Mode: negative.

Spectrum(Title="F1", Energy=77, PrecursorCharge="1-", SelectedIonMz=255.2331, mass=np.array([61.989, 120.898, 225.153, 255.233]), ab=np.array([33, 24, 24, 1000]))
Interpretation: The ion is C16H31O2-. RT = 6.1 min

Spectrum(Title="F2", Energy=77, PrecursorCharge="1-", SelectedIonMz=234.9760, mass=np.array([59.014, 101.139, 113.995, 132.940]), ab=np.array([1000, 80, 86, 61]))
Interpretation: Reads as inorganic or metal-containing ion. This scan alone may not settle the call. RT = 6.1 min

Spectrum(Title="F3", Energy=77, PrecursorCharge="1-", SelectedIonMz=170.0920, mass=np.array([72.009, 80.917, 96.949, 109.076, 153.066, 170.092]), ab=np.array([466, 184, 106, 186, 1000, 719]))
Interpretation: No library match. Formula: undetermined. Neutral losses: NH3 to 153.066. RT = 6.1 min

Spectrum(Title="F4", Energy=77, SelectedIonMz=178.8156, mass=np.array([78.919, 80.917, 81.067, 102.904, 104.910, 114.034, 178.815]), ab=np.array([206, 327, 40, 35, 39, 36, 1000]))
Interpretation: Reads as inorganic or metal-containing ion. RT = 6.1 min

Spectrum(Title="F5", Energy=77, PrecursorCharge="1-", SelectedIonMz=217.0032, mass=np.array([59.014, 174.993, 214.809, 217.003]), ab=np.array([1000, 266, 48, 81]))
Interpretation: Ion formula probably C4H9O8S-. This ion alone may not settle the call. RT = 6.1 min.
Fragment ions: 217.003 = C4H9O8S- (precursor); 59.014 = C2H3O2-

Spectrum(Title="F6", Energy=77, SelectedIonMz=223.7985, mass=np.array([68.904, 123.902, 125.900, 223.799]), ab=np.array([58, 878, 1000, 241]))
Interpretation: Reads as inorganic or metal-containing ion. This scan alone may not settle the call. RT = 6.1 min

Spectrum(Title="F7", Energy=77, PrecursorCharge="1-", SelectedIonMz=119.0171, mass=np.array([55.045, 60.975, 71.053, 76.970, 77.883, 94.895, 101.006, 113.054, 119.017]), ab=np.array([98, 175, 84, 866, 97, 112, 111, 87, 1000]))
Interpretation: Ion formula probably C4H7O2S-. Class: Sulfonyls. RT = 6.1 min.
Fragment ions: 119.017 = C4H7O2S- (precursor); 101.006 = C4H5OS-; 76.970 = CHO2S-; 60.975 = CHOS-

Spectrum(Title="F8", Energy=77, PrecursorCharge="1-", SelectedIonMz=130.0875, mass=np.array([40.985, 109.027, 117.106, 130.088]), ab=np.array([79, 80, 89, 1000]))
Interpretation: The ion is C6H12NO2-. RT = 6.1 min

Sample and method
Source: Escherichia coli
Acquired on: Thermo Orbitrap Exploris 240
Sample metadata: treatment: untreated growth control; material: bacterial cell pellet; strain: clinical isolate; time: 4 h
Project: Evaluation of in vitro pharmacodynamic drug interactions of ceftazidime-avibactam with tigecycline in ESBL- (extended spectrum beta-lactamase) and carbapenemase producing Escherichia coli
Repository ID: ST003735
